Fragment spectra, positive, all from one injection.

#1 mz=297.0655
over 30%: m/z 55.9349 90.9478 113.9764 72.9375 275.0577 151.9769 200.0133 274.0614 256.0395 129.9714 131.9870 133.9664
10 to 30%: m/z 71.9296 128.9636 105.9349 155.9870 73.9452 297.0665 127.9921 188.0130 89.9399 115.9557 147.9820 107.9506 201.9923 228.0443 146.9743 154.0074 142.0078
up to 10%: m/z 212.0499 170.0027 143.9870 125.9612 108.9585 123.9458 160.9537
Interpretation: Reads as inorganic or metal-containing ion. Confidence 0.80. Retention time: 195 s.

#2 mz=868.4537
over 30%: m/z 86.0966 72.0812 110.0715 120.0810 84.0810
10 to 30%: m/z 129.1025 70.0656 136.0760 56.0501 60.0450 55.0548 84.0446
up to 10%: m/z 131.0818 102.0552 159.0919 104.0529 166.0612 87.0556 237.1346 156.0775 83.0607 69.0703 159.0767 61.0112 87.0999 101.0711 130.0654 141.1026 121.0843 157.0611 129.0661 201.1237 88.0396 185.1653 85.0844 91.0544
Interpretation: Small ions: 159.0919 C10H11N2+, 156.0775 C6H10N3O2+, 136.0760 C8H10NO+, 131.0818 C5H11N2O2+, 129.1025 C6H13N2O+, 120.0810 C8H10N+, 110.0715 C5H8N3+, 102.0552 C4H8NO2+, 87.0556 C3H7N2O+, 86.0966 C5H12N+, 84.0810 C5H10N+, 84.0446 C4H6NO+, 83.0607 C4H7N2+, 72.0812 C4H10N+, 70.0656 C4H8N+, 69.0703 C5H9+. Retention time: 231 s.

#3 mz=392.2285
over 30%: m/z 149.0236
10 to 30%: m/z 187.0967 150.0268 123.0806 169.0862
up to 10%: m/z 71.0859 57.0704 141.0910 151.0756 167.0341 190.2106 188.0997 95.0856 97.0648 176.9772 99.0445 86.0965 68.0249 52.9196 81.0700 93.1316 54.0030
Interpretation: C18H34NO8+; most likely C18H30O8 as [M+NH4]+. No structure assigned. A better scan would help confirm this. Confidence 0.91. Retention time: 210 s.
Peak formulas, by exact mass: m/z 57.0704 C4H9+; m/z 71.0859 C5H11+; m/z 123.0806 C8H11O+; m/z 141.0910 C8H13O2+; m/z 149.0236 C8H5O3+; m/z 151.0756 C9H11O2+; m/z 167.0341 C8H7O4+; m/z 169.0862 C9H13O3+; m/z 187.0967 C9H15O4+

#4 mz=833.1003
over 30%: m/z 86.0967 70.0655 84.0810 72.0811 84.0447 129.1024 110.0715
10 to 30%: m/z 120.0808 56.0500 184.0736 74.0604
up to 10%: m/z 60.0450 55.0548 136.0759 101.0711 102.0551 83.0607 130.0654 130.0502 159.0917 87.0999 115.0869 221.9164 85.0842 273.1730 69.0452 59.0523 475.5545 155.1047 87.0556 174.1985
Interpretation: Small ions: 159.0917 C10H11N2+, 136.0759 C8H10NO+, 130.0654 C9H8N+, 130.0502 C5H8NO3+, 129.1024 C6H13N2O+, 120.0808 C8H10N+, 115.0869 C5H11N2O+, 110.0715 C5H8N3+, 102.0551 C4H8NO2+, 101.0711 C4H9N2O+, 86.0967 C5H12N+, 84.0810 C5H10N+, 84.0447 C4H6NO+, 83.0607 C4H7N2+, 74.0604 C3H8NO+, 72.0811 C4H10N+, 70.0655 C4H8N+, 56.0500 C3H6N+. Retention time: 250 s.

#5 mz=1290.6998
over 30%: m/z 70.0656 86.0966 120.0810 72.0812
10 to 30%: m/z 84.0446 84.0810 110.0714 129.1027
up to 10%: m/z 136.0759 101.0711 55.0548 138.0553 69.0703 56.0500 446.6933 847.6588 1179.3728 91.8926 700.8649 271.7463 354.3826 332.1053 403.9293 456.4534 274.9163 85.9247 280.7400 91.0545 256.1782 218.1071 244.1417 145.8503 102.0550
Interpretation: Small ions: 138.0553 C7H8NO2+, 136.0759 C8H10NO+, 129.1027 C6H13N2O+, 120.0810 C8H10N+, 110.0714 C5H8N3+, 101.0711 C4H9N2O+, 86.0966 C5H12N+, 84.0810 C5H10N+, 84.0446 C4H6NO+, 72.0812 C4H10N+, 70.0656 C4H8N+, 69.0703 C5H9+. Retention time: 223 s.

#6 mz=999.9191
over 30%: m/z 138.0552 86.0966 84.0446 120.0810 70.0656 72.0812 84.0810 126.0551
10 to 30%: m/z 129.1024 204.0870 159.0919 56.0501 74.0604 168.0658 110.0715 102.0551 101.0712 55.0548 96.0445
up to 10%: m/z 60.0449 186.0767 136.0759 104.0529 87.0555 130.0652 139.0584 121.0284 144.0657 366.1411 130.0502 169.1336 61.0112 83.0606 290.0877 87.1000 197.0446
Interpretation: Small ions: 169.1336 C9H17N2O+, 168.0658 C8H10NO3+, 159.0919 C10H11N2+, 144.0657 C6H10NO3+, 138.0552 C7H8NO2+, 136.0759 C8H10NO+, 130.0652 C9H8N+, 130.0502 C5H8NO3+, 129.1024 C6H13N2O+, 126.0551 C6H8NO2+, 120.0810 C8H10N+, 110.0715 C5H8N3+, 102.0551 C4H8NO2+, 101.0712 C4H9N2O+, 96.0445 C5H6NO+, 87.0555 C3H7N2O+, 86.0966 C5H12N+, 84.0810 C5H10N+, 84.0446 C4H6NO+, 74.0604 C3H8NO+, 72.0812 C4H10N+, 70.0656 C4H8N+, 60.0449 C2H6NO+. Retention time: 245 s.

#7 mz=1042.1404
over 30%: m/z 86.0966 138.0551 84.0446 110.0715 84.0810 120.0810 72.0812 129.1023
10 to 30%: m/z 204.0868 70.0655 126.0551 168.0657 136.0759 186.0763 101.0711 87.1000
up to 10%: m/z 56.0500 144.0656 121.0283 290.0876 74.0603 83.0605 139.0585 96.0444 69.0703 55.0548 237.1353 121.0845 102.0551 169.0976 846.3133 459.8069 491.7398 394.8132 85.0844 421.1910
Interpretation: Small ions: 169.0976 C8H13N2O2+, 168.0657 C8H10NO3+, 144.0656 C6H10NO3+, 138.0551 C7H8NO2+, 136.0759 C8H10NO+, 129.1023 C6H13N2O+, 126.0551 C6H8NO2+, 121.0283 C7H5O2+, 120.0810 C8H10N+, 110.0715 C5H8N3+, 102.0551 C4H8NO2+, 101.0711 C4H9N2O+, 96.0444 C5H6NO+, 86.0966 C5H12N+, 84.0810 C5H10N+, 84.0446 C4H6NO+, 83.0605 C4H7N2+, 74.0603 C3H8NO+, 72.0812 C4H10N+, 70.0655 C4H8N+, 69.0703 C5H9+, 56.0500 C3H6N+, 55.0548 C4H7+. Retention time: 237 s.

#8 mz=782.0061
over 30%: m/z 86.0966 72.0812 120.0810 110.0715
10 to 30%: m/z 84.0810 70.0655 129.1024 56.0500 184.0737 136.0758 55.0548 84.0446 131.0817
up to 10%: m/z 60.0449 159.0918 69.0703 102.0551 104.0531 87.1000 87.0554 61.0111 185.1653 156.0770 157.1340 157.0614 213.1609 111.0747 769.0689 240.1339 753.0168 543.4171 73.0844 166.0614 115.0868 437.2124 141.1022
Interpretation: Small ions: 159.0918 C10H11N2+, 136.0758 C8H10NO+, 131.0817 C5H11N2O2+, 129.1024 C6H13N2O+, 120.0810 C8H10N+, 110.0715 C5H8N3+, 102.0551 C4H8NO2+, 86.0966 C5H12N+, 84.0810 C5H10N+, 84.0446 C4H6NO+, 72.0812 C4H10N+, 70.0655 C4H8N+, 69.0703 C5H9+, 60.0449 C2H6NO+, 56.0500 C3H6N+. Retention time: 239 s.

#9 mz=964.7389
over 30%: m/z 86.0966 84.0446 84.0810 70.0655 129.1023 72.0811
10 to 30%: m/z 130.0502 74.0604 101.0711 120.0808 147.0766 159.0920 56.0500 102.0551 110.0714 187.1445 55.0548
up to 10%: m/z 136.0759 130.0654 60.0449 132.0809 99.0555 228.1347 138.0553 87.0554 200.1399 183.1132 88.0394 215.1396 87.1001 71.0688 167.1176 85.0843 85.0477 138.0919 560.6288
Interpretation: Small ions: 159.0920 C10H11N2+, 147.0766 C5H11N2O3+, 138.0553 C7H8NO2+, 136.0759 C8H10NO+, 132.0809 C9H10N+, 130.0654 C9H8N+, 130.0502 C5H8NO3+, 129.1023 C6H13N2O+, 120.0808 C8H10N+, 110.0714 C5H8N3+, 102.0551 C4H8NO2+, 101.0711 C4H9N2O+, 99.0555 C4H7N2O+, 88.0394 C3H6NO2+, 87.0554 C3H7N2O+, 86.0966 C5H12N+, 84.0810 C5H10N+, 84.0446 C4H6NO+, 74.0604 C3H8NO+, 72.0811 C4H10N+, 70.0655 C4H8N+, 60.0449 C2H6NO+, 56.0500 C3H6N+. Retention time: 269 s.

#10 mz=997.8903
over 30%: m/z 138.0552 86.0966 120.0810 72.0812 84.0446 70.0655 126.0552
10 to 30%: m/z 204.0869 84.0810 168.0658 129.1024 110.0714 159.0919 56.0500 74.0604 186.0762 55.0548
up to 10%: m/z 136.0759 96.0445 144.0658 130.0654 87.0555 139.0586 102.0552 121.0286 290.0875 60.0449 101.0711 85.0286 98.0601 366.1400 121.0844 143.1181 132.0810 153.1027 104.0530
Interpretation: Small ions: 168.0658 C8H10NO3+, 159.0919 C10H11N2+, 144.0658 C6H10NO3+, 138.0552 C7H8NO2+, 136.0759 C8H10NO+, 130.0654 C9H8N+, 129.1024 C6H13N2O+, 126.0552 C6H8NO2+, 120.0810 C8H10N+, 110.0714 C5H8N3+, 102.0552 C4H8NO2+, 101.0711 C4H9N2O+, 98.0601 C5H8NO+, 96.0445 C5H6NO+, 87.0555 C3H7N2O+, 86.0966 C5H12N+, 85.0286 C4H5O2+, 84.0810 C5H10N+, 84.0446 C4H6NO+, 74.0604 C3H8NO+, 72.0812 C4H10N+, 70.0655 C4H8N+, 60.0449 C2H6NO+, 56.0500 C3H6N+. Retention time: 241 s.

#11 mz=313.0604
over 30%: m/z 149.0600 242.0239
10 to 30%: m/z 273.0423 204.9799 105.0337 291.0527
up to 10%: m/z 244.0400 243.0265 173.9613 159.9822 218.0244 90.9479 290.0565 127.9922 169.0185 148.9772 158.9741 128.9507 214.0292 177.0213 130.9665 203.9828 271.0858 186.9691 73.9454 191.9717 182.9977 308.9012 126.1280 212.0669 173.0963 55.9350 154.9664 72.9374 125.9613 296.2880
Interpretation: Tentative formulas, best first: C11H13N4O5S+ (54% of fragment height). Retention time: 160 s.

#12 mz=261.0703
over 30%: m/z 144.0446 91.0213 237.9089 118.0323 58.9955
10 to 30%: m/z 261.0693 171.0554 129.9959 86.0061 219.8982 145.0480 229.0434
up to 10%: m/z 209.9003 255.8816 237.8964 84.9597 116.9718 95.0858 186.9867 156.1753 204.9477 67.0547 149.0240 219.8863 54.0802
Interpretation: C13H13N2O2S+; most likely C13H12N2O2S as [M+H]+. No structure assigned. Confidence 0.80. Retention time: 237 s.
Structure candidates for C13H12N2O2S [M+H]+, most likely first: COC1CSC(C(=O)c2c[nH]c3ccccc23)=N1 (in silico) (0.20); not listed (0.80)
Peak formulas, by exact mass: m/z 58.9955 C2H3S+; m/z 67.0547 C5H7+ (loss of C8H6N2O2S); m/z 86.0061 C3H4NS+ (loss of C10H9NO2); m/z 91.0213 C3H7OS+ (loss of C10H6N2O); m/z 118.0323 C4H8NOS+ (loss of C9H5NO); m/z 129.9959 C4H4NO2S+ (loss of C9H9N); m/z 144.0446 C9H6NO+ (loss of C4H7NOS); m/z 171.0554 C10H7N2O+ (loss of C3H6OS); m/z 229.0434 C12H9N2OS+ (loss of CH4O); m/z 261.0693 C13H13N2O2S+ (precursor)

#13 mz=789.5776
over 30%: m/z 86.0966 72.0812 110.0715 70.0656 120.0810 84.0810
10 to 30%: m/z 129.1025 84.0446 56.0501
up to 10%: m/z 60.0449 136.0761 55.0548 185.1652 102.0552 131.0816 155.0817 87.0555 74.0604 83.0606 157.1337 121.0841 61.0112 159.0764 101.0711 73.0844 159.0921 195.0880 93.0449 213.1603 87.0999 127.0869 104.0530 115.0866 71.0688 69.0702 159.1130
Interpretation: Small ions: 155.0817 C7H11N2O2+, 136.0761 C8H10NO+, 131.0816 C5H11N2O2+, 129.1025 C6H13N2O+, 120.0810 C8H10N+, 110.0715 C5H8N3+, 102.0552 C4H8NO2+, 87.0555 C3H7N2O+, 86.0966 C5H12N+, 84.0810 C5H10N+, 84.0446 C4H6NO+, 72.0812 C4H10N+, 70.0656 C4H8N+, 60.0449 C2H6NO+. Retention time: 226 s.

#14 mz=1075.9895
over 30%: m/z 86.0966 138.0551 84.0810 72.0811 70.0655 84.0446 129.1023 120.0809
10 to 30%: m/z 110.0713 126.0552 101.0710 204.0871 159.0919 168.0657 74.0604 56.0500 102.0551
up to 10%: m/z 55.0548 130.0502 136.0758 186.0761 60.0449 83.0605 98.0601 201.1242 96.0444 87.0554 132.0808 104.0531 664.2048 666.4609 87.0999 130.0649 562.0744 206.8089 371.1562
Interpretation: Small ions: 168.0657 C8H10NO3+, 159.0919 C10H11N2+, 138.0551 C7H8NO2+, 136.0758 C8H10NO+, 132.0808 C9H10N+, 130.0502 C5H8NO3+, 129.1023 C6H13N2O+, 126.0552 C6H8NO2+, 120.0809 C8H10N+, 110.0713 C5H8N3+, 102.0551 C4H8NO2+, 101.0710 C4H9N2O+, 98.0601 C5H8NO+, 96.0444 C5H6NO+, 87.0554 C3H7N2O+, 86.0966 C5H12N+, 84.0810 C5H10N+, 84.0446 C4H6NO+, 83.0605 C4H7N2+, 74.0604 C3H8NO+, 72.0811 C4H10N+, 70.0655 C4H8N+, 60.0449 C2H6NO+, 56.0500 C3H6N+, 55.0548 C4H7+. Retention time: 269 s.

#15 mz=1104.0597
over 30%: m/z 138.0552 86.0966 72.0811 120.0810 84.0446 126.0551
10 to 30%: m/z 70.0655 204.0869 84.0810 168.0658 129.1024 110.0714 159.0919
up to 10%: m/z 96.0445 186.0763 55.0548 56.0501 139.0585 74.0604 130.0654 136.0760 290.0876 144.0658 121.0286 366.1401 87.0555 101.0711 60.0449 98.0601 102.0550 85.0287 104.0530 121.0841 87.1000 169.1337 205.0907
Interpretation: Small ions: 168.0658 C8H10NO3+, 159.0919 C10H11N2+, 144.0658 C6H10NO3+, 138.0552 C7H8NO2+, 136.0760 C8H10NO+, 130.0654 C9H8N+, 129.1024 C6H13N2O+, 126.0551 C6H8NO2+, 120.0810 C8H10N+, 110.0714 C5H8N3+, 96.0445 C5H6NO+, 87.0555 C3H7N2O+, 86.0966 C5H12N+, 84.0810 C5H10N+, 84.0446 C4H6NO+, 74.0604 C3H8NO+, 72.0811 C4H10N+, 70.0655 C4H8N+. Retention time: 240 s.

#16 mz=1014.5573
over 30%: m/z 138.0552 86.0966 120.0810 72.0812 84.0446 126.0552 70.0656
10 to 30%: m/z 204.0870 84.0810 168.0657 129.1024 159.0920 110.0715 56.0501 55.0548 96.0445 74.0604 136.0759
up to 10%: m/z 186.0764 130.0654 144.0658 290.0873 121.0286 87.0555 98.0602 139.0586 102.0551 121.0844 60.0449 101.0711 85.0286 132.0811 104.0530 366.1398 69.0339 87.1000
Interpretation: Small ions: 168.0657 C8H10NO3+, 159.0920 C10H11N2+, 144.0658 C6H10NO3+, 138.0552 C7H8NO2+, 136.0759 C8H10NO+, 130.0654 C9H8N+, 129.1024 C6H13N2O+, 126.0552 C6H8NO2+, 120.0810 C8H10N+, 110.0715 C5H8N3+, 102.0551 C4H8NO2+, 101.0711 C4H9N2O+, 98.0602 C5H8NO+, 96.0445 C5H6NO+, 87.0555 C3H7N2O+, 86.0966 C5H12N+, 84.0810 C5H10N+, 84.0446 C4H6NO+, 74.0604 C3H8NO+, 72.0812 C4H10N+, 70.0656 C4H8N+, 60.0449 C2H6NO+. Retention time: 243 s.

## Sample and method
Sample origin: Mus musculus
Acquired on: Q Exactive
This injection: material: serum; method: C18 positive mode DDA Q Exactive
Data set: Maternal Infant Mouse Antibiotics
Accession: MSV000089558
